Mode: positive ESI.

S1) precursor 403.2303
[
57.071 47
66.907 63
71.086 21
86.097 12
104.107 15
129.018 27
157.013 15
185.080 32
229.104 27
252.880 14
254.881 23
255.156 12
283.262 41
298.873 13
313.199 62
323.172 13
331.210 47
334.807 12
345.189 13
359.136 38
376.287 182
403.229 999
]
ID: Low-mass fragments fit 104.107 C5H14NO+, 86.097 C5H12N+, 71.086 C5H11+. tR 28.2 min.

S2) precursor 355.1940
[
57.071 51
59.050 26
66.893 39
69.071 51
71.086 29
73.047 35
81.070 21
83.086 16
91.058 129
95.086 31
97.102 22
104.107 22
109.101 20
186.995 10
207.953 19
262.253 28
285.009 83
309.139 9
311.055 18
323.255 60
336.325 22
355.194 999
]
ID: Low-mass fragments fit 109.101 C8H13+, 104.107 C5H14NO+, 97.102 C7H13+, 95.086 C7H11+, 83.086 C6H11+, 81.070 C6H9+, 71.086 C5H11+, 69.071 C5H9+, 59.050 C3H7O+. Commonly read as 104.107 (choline), though other structures fit. tR 29.1 min.

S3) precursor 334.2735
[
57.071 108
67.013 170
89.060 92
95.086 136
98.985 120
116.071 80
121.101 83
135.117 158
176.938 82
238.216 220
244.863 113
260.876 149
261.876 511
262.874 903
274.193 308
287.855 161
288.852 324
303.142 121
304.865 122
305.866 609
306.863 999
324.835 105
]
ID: Tentative composition C21H36NO2+. Another ion of the same compound would help confirm this. Much of the strong signal is not assigned to this ion. tR 29.1 min.

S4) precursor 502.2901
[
59.050 109 (C3H7O+)
89.060 53 (C4H9O2+)
120.966 150
145.998 37
164.008 48 (C2H8NNaO4P+)
176.992 31
195.003 86 (C3H9NaO6P+)
276.950 36
299.062 45
336.803 60
338.801 84
339.289 269
340.798 102
344.198 46 (C15H32NNaO4P+ loss of C8H14O3)
362.781 38
364.781 45
366.779 40
379.282 58 (C21H40NaO4+ loss of C2H6NO3P)
403.232 63
441.237 204
459.248 999 (C21H41NaO7P+ loss of C2H5N)
460.251 112
]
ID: Likely formula C23H46NO7P ([M+Na]+, ion C23H46NNaO7P+). Likely class: Glycerophospholipids. tR 28.9 min.

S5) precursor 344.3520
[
57.071 119 (C4H9+)
69.070 25
71.086 93 (C5H11+)
74.061 999 (C3H8NO+)
81.070 27
85.102 50 (C6H13+)
95.086 26
161.096 25
210.874 22
247.989 21
255.157 29
272.872 28
277.216 22
282.243 158
282.278 24
283.246 90
284.258 235
287.146 27
298.026 27
316.037 32
344.354 130 (C21H46NO2+ (precursor))
]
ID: Tentative composition C21H46NO2+. tR 28.4 min.

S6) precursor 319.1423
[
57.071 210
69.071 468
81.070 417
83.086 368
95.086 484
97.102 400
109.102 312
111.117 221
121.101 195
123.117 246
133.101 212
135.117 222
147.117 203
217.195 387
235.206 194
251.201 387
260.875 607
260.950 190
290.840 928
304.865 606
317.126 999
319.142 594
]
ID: Low-mass fragments fit 147.117 C11H15+, 135.117 C10H15+, 133.101 C10H13+, 123.117 C9H15+, 121.101 C9H13+, 111.117 C8H15+, 109.102 C8H13+, 97.102 C7H13+, 95.086 C7H11+, 83.086 C6H11+, 81.070 C6H9+, 69.071 C5H9+. tR 28.1 min.

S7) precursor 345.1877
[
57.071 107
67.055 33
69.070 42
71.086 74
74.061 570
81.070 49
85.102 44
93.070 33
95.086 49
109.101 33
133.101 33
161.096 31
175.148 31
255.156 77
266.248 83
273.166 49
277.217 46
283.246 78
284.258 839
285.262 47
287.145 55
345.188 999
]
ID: Low-mass fragments fit 95.086 C7H11+, 85.102 C6H13+, 81.070 C6H9+, 74.061 C3H8NO+, 71.086 C5H11+, 69.070 C5H9+. tR 28.4 min.

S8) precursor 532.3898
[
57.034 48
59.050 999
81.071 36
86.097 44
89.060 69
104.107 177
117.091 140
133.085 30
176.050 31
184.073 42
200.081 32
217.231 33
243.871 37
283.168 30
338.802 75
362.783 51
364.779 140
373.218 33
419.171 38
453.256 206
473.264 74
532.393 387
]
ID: Low-mass fragments fit 117.091 C6H13O2+, 104.107 C5H14NO+, 89.060 C4H9O2+. Commonly read as 104.107 (choline), though other structures fit. tR 28.6 min.

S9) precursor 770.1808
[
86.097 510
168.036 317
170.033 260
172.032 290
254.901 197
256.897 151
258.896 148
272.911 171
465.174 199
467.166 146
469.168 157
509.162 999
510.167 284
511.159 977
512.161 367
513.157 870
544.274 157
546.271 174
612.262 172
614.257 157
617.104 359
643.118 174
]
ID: Low-mass fragments fit 86.097 C5H12N+. tR 28.1 min.

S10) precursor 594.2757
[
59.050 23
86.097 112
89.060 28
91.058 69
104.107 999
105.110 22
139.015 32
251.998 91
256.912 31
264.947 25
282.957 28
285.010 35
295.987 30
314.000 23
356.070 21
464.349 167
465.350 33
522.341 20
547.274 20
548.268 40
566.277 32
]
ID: Low-mass fragments fit 104.107 C5H14NO+, 86.097 C5H12N+. Commonly read as 104.107 (choline), though other structures fit. tR 28.4 min.

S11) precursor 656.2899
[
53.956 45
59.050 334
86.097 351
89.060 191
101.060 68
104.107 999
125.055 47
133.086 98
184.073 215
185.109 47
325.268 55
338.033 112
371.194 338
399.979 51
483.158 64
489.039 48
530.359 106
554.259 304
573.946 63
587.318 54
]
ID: Low-mass fragments fit 104.107 C5H14NO+, 101.060 C5H9O2+, 89.060 C4H9O2+, 86.097 C5H12N+. Commonly read as 104.107 (choline), 89.060 (polyethylene glycol unit), though other structures fit. tR 28.9 min.

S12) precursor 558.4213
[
57.034 43 (C3H5O+)
59.050 999 (C3H7O+)
89.060 49 (C4H9O2+)
104.107 97
115.075 42 (C6H11O2+)
117.091 290 (C6H13O2+)
133.087 24
175.133 47 (C9H19O3+)
184.074 42
253.860 22
304.238 23
371.156 35
519.799 24
]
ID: Tentatively PPG (9), CC(O)COC(C)COC(C)COC(C)COC(C)COC(C)COC(C)COC(C)COC(C)CO (C27H56O10, [M+NH4]+). Likely class: Organooxygen compounds. tR 28.8 min.
Candidates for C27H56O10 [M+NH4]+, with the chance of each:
  PPG (9), CC(O)COC(C)COC(C)COC(C)COC(C)COC(C)COC(C)COC(C)COC(C)CO, p=58%
  none of these, p=42%

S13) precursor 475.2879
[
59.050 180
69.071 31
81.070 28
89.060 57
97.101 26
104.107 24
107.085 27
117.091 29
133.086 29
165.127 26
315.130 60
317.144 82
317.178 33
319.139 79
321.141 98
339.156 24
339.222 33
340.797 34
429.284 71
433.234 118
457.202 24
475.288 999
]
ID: Losses from the precursor: CH2O2 to 429.284. Low-mass fragments fit 133.086 C6H13O3+, 117.091 C6H13O2+, 107.085 C8H11+, 104.107 C5H14NO+, 97.101 C7H13+, 89.060 C4H9O2+, 81.070 C6H9+, 69.071 C5H9+. Commonly read as 133.086 (polyethylene glycol unit), 89.060 (polyethylene glycol unit), though other structures fit. tR 28.2 min.

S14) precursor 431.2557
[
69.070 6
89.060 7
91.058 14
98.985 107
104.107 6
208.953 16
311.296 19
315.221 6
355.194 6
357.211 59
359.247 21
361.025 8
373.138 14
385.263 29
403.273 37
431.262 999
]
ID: Low-mass fragments fit 104.107 C5H14NO+, 89.060 C4H9O2+, 69.070 C5H9+. tR 29.2 min.

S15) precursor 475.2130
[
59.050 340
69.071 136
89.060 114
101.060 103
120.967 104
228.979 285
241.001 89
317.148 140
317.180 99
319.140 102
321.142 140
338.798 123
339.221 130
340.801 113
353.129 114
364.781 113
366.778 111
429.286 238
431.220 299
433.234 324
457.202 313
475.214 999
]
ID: Low-mass fragments fit 101.060 C5H9O2+, 89.060 C4H9O2+, 69.071 C5H9+. Commonly read as 89.060 (polyethylene glycol unit), though other structures fit. tR 28.5 min.

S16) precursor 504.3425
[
86.097 153 (C5H12N+)
104.107 613 (C5H14NO+)
146.982 50 (C2H5NaO4P+)
445.269 999 (C21H43NaO6P+ loss of C3H9N)
446.272 113
504.340 32 (C24H52NNaO6P+ (precursor))
]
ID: A weak lead: LPC O-16:0, C24H52NO6P, [M+Na]+. tR 28.1 min.

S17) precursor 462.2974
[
57.071 142 (C4H9+)
59.050 120 (C3H7O+)
69.071 138 (C5H9+)
71.086 149 (C5H11+)
73.048 120
81.070 110 (C6H9+)
89.060 285
91.058 120
95.086 150 (C7H11+)
121.101 95 (C9H13+)
155.010 88
167.055 123
185.116 122
290.284 999 (C20H36N+ loss of C3H9O6P)
308.295 620 (C20H38NO+ loss of C3H7O5P)
309.299 88
359.028 568
360.029 110
371.238 141
389.250 122
403.230 81
444.291 124
]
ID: Tentative composition C23H45NO6P+. tR 28.6 min.

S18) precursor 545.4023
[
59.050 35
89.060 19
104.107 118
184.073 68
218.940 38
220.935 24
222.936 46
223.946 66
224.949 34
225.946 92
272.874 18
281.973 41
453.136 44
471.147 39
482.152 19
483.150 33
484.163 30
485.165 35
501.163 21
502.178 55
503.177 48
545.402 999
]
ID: Low-mass fragments fit 104.107 C5H14NO+, 89.060 C4H9O2+. Commonly read as 104.107 (choline), 89.060 (polyethylene glycol unit), though other structures fit. tR 28.7 min.

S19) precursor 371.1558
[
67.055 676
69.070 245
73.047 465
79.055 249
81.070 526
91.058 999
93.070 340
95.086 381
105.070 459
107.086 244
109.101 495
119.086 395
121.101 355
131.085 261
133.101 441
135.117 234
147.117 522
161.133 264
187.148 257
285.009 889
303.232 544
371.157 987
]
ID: Low-mass fragments fit 161.133 C12H17+, 133.101 C10H13+, 121.101 C9H13+, 119.086 C9H11+, 109.101 C8H13+, 107.086 C8H11+, 105.070 C8H9+, 95.086 C7H11+, 93.070 C7H9+, 81.070 C6H9+, 79.055 C6H7+, 69.070 C5H9+, 67.055 C5H7+. tR 29.1 min.

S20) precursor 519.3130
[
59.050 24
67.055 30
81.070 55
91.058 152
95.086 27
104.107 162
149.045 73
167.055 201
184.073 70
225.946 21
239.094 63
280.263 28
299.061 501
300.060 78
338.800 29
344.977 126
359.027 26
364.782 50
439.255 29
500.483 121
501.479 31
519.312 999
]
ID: Reads as siloxane background ion. A better scan would help confirm this. tR 29.2 min.

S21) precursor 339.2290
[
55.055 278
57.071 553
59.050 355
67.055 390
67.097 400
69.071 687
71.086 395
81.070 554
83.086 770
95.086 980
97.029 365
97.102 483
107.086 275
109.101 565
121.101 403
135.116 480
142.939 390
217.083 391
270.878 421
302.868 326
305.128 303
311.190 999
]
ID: Low-mass fragments fit 121.101 C9H13+, 109.101 C8H13+, 107.086 C8H11+, 97.102 C7H13+, 97.029 C5H5O2+, 95.086 C7H11+, 83.086 C6H11+, 81.070 C6H9+, 71.086 C5H11+, 69.071 C5H9+, 67.055 C5H7+. tR 29.0 min.

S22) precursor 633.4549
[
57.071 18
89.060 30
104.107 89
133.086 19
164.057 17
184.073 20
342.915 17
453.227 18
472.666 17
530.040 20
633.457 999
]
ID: Low-mass fragments fit 164.057 C6H6N5O+, 133.086 C6H13O3+, 104.107 C5H14NO+, 89.060 C4H9O2+. Commonly read as 133.086 (polyethylene glycol unit), 104.107 (choline), 89.060 (polyethylene glycol unit), though other structures fit. tR 28.6 min.

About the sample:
Organism: Bathymodiolus childressi
Acquired on: Q Exactive
Preparation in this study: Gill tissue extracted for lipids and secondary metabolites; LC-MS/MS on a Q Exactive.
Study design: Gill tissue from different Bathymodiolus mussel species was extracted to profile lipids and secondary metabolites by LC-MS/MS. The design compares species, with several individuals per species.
Material: gill tissue
Title: Bathymodiolus comp
MassIVE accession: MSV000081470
